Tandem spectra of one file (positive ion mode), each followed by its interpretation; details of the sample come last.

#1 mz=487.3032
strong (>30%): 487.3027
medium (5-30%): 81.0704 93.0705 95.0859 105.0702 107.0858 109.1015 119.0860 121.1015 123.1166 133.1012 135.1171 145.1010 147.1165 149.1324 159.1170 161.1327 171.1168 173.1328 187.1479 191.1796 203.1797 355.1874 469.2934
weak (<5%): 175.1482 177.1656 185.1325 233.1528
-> Best ion formula, uncertain: C27H44NaO6+. (p = 0.84). Observed at 4.5 min.
Annotated peaks: 487.3027 C27H44NaO6+ precursor; 469.2934 C27H42NaO5+ (H2O lost); 355.1874 C20H28NaO4+; 203.1797 C15H23+; 191.1796 C14H23+; 187.1479 C14H19+; 185.1325 C14H17+; 175.1482 C13H19+; 173.1328 C13H17+; 171.1168 C13H15+; 161.1327 C12H17+; 159.1170 C12H15+; 149.1324 C11H17+; 147.1165 C11H15+; 145.1010 C11H13+; 135.1171 C10H15+; 133.1012 C10H13+; 123.1166 C9H15+; 121.1015 C9H13+; 119.0860 C9H11+; 109.1015 C8H13+; 107.0858 C8H11+; 105.0702 C8H9+; 95.0859 C7H11+; 93.0705 C7H9+; 81.0704 C6H9+

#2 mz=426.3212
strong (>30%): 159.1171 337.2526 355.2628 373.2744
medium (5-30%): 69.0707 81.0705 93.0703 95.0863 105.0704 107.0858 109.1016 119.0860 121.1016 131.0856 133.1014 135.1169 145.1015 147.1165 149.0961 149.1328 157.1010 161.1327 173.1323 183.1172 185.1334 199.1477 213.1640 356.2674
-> [M+NH4]+ of C24H40O5, probably Muricholic acid, CC(CCC(=O)O)C1CCC2C3C(O)C(O)C4CC(O)CCC4(C)C3CCC12C. Likely class: Steroids and steroid derivatives. (p = 0.71). Observed at 4.6 min.
Possible structures for C24H40O5 [M+NH4]+ (probability): Muricholic acid, CC(CCC(=O)O)C1CCC2C3C(O)C(O)C4CC(O)CCC4(C)C3CCC12C, p=0.71; CC(CCC(=O)O)C1CCC2C3C(O)CC4CC(O)CCC4(C)C3C(O)CC12C, p=0.05; none of these, p=0.24
Annotated peaks: 373.2744 C24H37O3+ (2 H2O + NH3 lost); 355.2628 C24H35O2+ (H9NO3 lost); 337.2526 C24H33O+ (H11NO4 lost); 213.1640 C16H21+; 199.1477 C15H19+; 185.1334 C14H17+; 183.1172 C14H15+; 173.1323 C13H17+; 161.1327 C12H17+; 159.1171 C12H15+; 157.1010 C12H13+; 149.1328 C11H17+; 149.0961 C10H13O+; 147.1165 C11H15+; 145.1015 C11H13+; 135.1169 C10H15+; 133.1014 C10H13+; 131.0856 C10H11+; 121.1016 C9H13+; 119.0860 C9H11+; 109.1016 C8H13+; 107.0858 C8H11+; 105.0704 C8H9+; 95.0863 C7H11+; 93.0703 C7H9+; 81.0705 C6H9+; 69.0707 C5H9+

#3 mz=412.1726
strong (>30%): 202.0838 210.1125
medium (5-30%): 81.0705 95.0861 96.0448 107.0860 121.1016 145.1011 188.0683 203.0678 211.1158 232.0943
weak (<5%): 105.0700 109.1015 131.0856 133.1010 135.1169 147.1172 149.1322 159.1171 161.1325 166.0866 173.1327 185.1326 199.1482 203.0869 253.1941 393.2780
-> By mass alone: 145.1011 C11H13+, 121.1016 C9H13+, 107.0860 C8H11+, 96.0448 C5H6NO+, 95.0861 C7H11+, 81.0705 C6H9+. Observed at 4.6 min.

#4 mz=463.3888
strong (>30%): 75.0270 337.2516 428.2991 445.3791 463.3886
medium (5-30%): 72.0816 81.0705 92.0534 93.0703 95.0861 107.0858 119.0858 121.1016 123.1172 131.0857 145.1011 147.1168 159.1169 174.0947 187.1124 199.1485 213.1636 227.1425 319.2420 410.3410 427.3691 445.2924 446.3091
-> Best ion formula, uncertain: C28H51N2O3+. Observed at 4.6 min.

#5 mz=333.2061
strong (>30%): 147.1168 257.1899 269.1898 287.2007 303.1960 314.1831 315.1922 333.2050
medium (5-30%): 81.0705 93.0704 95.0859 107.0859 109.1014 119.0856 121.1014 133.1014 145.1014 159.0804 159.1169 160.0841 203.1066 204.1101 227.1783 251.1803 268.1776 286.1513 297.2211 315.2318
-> Ion C20H29O4+, likely [M+H]+ of C20H28O4; structure open. (p = 0.90). Observed at 4.6 min.
Annotated peaks: 333.2050 C20H29O4+ precursor; 303.1960 C19H27O3+ (CH2O lost); 287.2007 C19H27O2+ (CH2O2 lost); 269.1898 C19H25O+ (CH2O2 + H2O lost); 257.1899 C18H25O+ (C2H4O3 lost); 251.1803 C19H23+ (CH6O4 lost); 203.1066 C13H15O2+; 159.1169 C12H15+; 159.0804 C11H11O+; 147.1168 C11H15+; 145.1014 C11H13+; 133.1014 C10H13+; 121.1014 C9H13+; 119.0856 C9H11+; 109.1014 C8H13+; 107.0859 C8H11+; 95.0859 C7H11+; 93.0704 C7H9+; 81.0705 C6H9+

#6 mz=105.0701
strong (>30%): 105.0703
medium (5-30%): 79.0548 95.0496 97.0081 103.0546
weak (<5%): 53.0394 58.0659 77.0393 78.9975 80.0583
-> Ion formula C8H9+; adduct and structure open. Possibly formed in the source. Observed at 4.6 min.

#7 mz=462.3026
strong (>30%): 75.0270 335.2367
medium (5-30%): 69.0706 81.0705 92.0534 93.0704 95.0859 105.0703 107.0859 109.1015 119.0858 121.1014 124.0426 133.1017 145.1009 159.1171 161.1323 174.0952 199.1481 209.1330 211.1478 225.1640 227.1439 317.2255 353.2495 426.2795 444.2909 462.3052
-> [M+H-H2O]+ of C27H45NO4S; best candidate, uncertain: CSCCNC(=O)CCC(C)C1CCC2C3C(=O)CC4CC(O)CCC4(C)C3CC(O)C12C. (p = 0.53). Observed at 4.6 min.
Possible structures for C27H45NO4S [M+H-H2O]+ (probability): CSCCNC(=O)CCC(C)C1CCC2C3C(=O)CC4CC(O)CCC4(C)C3CC(O)C12C, p=0.53; none of these, p=0.47
Annotated peaks: 462.3052 C27H44NO3S+ precursor; 335.2367 C24H31O+; 227.1439 C16H19O+; 225.1640 C17H21+; 211.1478 C16H19+; 209.1330 C16H17+; 199.1481 C15H19+; 174.0952 C8H16NOS+; 161.1323 C12H17+; 159.1171 C12H15+; 145.1009 C11H13+; 133.1017 C10H13+; 124.0426 C3H10NO2S+; 121.1014 C9H13+; 119.0858 C9H11+; 109.1015 C8H13+; 107.0859 C8H11+; 105.0703 C8H9+; 95.0859 C7H11+; 93.0704 C7H9+; 92.0534 C3H10NS+; 81.0705 C6H9+; 75.0270 C3H7S+; 69.0706 C5H9+

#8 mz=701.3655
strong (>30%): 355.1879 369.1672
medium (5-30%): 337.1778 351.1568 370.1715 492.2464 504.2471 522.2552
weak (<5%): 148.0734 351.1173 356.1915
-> Best ion formula, uncertain: C40H54NaO9+. (p = 0.60). Observed at 4.6 min.
Annotated peaks: 369.1672 C20H26NaO5+; 355.1879 C20H28NaO4+; 351.1568 C20H24NaO4+; 337.1778 C20H26NaO3+

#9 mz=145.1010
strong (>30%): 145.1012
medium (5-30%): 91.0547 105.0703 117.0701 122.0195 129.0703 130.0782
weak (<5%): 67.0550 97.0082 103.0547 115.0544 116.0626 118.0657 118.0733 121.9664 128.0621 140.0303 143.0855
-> Ion formula C11H13+; adduct and structure open. (p = 1.00). Observed at 4.7 min.
Possible structures for C11H14O [M+H-H2O]+ (probability): 4-methyl-1,2,3,4-tetrahydronaphthalen-1-ol, CC1CCC(O)c2ccccc21, p=0.04; 1-methyl-3,4-dihydro-2H-naphthalen-1-ol, CC1(O)CCCc2ccccc21, p=0.04; 2,2-dimethyl-1,3-dihydroinden-1-ol, CC1(C)Cc2ccccc2C1O, p=0.03; none of these, p=0.89
Annotated peaks: 145.1012 C11H13+ precursor; 130.0782 C10H10+•; 129.0703 C10H9+ (CH4 lost); 117.0701 C9H9+ (C2H4 lost); 115.0544 C9H7+ (C2H6 lost); 105.0703 C8H9+ (C3H4 lost); 103.0547 C8H7+ (C3H6 lost); 91.0547 C7H7+ (C4H6 lost)

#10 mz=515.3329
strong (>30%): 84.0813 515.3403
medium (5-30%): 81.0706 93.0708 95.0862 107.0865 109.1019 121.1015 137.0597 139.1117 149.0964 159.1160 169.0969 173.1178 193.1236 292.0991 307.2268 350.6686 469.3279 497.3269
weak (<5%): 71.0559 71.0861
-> Neutral losses: CH2O2 to 469.3279. Ranked ion formulas (unconfirmed): C26H47N2O8+ (65% of fragment height). If right, neutral C26H46N2O8, [M+H]+. If C26H47N2O8+: peaks explained: 469.3279 C25H45N2O6+, 307.2268 C19H31O3+, 173.1178 C9H17O3+, 169.0969 C8H13N2O2+, 149.0964 C10H13O+, 139.1117 C9H15O+, 137.0597 C8H9O2+, 121.1015 C9H13+, 109.1019 C8H13+, 107.0865 C8H11+, 95.0862 C7H11+, 93.0708 C7H9+, 84.0813 C5H10N+, 81.0706 C6H9+, 71.0861 C5H11+. Observed at 4.7 min.

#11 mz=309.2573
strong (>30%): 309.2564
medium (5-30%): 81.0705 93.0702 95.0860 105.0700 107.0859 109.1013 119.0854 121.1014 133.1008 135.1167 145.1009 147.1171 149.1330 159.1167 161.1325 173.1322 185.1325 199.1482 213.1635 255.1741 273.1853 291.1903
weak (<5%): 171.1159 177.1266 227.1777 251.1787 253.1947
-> Neutral losses: C4H8 to 253.1947. By mass alone: 173.1322 C13H17+, 161.1325 C12H17+, 159.1167 C12H15+, 149.1330 C11H17+, 147.1171 C11H15+, 145.1009 C11H13+, 135.1167 C10H15+, 133.1008 C10H13+, 121.1014 C9H13+, 119.0854 C9H11+, 109.1013 C8H13+, 107.0859 C8H11+, 105.0700 C8H9+, 95.0860 C7H11+, 93.0702 C7H9+, 81.0705 C6H9+. Observed at 4.7 min.

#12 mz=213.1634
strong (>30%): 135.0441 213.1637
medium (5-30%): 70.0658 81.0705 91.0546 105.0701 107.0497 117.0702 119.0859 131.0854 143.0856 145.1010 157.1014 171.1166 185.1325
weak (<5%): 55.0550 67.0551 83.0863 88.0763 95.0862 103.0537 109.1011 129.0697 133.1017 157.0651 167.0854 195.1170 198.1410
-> Neutral losses: C2H4 to 185.1325, C3H6 to 171.1166, C4H8 to 157.1014, C5H8 to 145.1010. By mass alone: 171.1166 C13H15+, 157.1014 C12H13+, 145.1010 C11H13+, 143.0856 C11H11+, 133.1017 C10H13+, 131.0854 C10H11+, 129.0697 C10H9+, 119.0859 C9H11+, 117.0702 C9H9+, 109.1011 C8H13+, 105.0701 C8H9+, 95.0862 C7H11+, 91.0546 C7H7+, 81.0705 C6H9+. Often a marker: 91.0546 (benzyl or tropylium); isomers are possible. Observed at 4.7 min.

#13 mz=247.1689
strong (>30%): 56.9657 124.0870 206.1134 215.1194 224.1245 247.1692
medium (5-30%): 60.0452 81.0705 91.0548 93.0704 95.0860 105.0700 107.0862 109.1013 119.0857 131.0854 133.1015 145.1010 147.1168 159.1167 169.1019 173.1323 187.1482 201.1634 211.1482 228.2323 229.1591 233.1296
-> Ion formula C16H23O2+; adduct and structure open. Observed at 4.7 min.

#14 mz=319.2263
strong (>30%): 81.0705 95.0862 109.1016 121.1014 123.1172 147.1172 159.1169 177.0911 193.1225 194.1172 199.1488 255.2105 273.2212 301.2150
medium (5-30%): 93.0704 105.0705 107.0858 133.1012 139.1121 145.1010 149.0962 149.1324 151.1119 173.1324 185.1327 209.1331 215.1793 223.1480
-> Neutral losses: CH2O2 to 273.2212, CH2O2 + H2O to 255.2105. By mass alone: 173.1324 C13H17+, 159.1169 C12H15+, 151.1119 C10H15O+, 149.1324 C11H17+, 149.0962 C10H13O+, 147.1172 C11H15+, 145.1010 C11H13+, 139.1121 C9H15O+, 133.1012 C10H13+, 123.1172 C9H15+, 121.1014 C9H13+, 109.1016 C8H13+, 107.0858 C8H11+, 105.0705 C8H9+, 95.0862 C7H11+, 93.0704 C7H9+, 81.0705 C6H9+. Observed at 4.7 min.

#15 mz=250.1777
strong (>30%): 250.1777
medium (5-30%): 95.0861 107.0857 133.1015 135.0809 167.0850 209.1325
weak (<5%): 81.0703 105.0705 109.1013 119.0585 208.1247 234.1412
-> Ion formula C13H25NNaO2+; adduct and structure open. This ion alone may not settle the call. Observed at 4.7 min.

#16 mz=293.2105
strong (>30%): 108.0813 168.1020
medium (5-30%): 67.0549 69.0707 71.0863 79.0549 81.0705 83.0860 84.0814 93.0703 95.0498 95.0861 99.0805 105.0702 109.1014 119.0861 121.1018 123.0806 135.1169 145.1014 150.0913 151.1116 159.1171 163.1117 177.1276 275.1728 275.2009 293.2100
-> Ion formula C18H29O3+; adduct and structure open. Much of the strong signal is not assigned to this ion. Observed at 4.8 min.

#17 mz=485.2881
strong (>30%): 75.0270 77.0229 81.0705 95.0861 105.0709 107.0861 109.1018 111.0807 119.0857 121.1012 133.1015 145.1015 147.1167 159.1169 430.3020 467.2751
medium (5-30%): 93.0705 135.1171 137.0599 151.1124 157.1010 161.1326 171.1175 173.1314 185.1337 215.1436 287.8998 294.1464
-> By mass alone: 171.1175 C13H15+, 161.1326 C12H17+, 159.1169 C12H15+, 157.1010 C12H13+, 151.1124 C10H15O+, 147.1167 C11H15+, 145.1015 C11H13+, 135.1171 C10H15+, 133.1015 C10H13+, 121.1012 C9H13+, 119.0857 C9H11+, 111.0807 C7H11O+, 109.1018 C8H13+, 107.0861 C8H11+, 95.0861 C7H11+, 93.0705 C7H9+, 81.0705 C6H9+, 77.0229 C2H5O3+. Observed at 4.8 min.

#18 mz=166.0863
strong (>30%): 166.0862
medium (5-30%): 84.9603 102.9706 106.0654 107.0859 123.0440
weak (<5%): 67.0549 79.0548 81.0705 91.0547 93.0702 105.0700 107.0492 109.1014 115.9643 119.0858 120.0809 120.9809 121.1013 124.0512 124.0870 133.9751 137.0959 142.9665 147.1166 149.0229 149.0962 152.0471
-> Ion C9H12NO2+, likely [M+H]+ of C9H11NO2; structure open. Observed at 4.8 min.

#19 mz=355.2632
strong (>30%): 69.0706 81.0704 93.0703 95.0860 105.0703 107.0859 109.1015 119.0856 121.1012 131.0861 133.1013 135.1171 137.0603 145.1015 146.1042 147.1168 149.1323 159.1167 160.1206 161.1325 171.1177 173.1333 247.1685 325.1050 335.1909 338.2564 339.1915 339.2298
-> Best ion formula, uncertain: C24H35O2+. (p = 0.79). Observed at 4.8 min.
Annotated peaks: 173.1333 C13H17+; 171.1177 C13H15+; 161.1325 C12H17+; 159.1167 C12H15+; 149.1323 C11H17+; 147.1168 C11H15+; 145.1015 C11H13+; 137.0603 C8H9O2+; 135.1171 C10H15+; 133.1013 C10H13+; 131.0861 C10H11+; 121.1012 C9H13+; 119.0856 C9H11+; 109.1015 C8H13+; 107.0859 C8H11+; 105.0703 C8H9+; 95.0860 C7H11+; 93.0703 C7H9+; 81.0704 C6H9+; 69.0706 C5H9+

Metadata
Sample origin: Rattus norvegicus
Instrument: Q Exactive
Preparation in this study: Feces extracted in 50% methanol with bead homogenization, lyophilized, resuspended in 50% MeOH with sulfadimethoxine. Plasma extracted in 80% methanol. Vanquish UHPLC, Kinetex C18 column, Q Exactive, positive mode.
Run details: strain: Sprague Dawley; material: feces; extract: methanol-water methanol-water (1:1); latitude and longitude as deposited: 42.06 N, 87.67 W; time: time point 2; treatment: prebiotic diet (GOS and polydextrose); method: C18 reverse phase, positive mode, Q Exactive
Project: ONR Primary - Stool and Plasma
Repository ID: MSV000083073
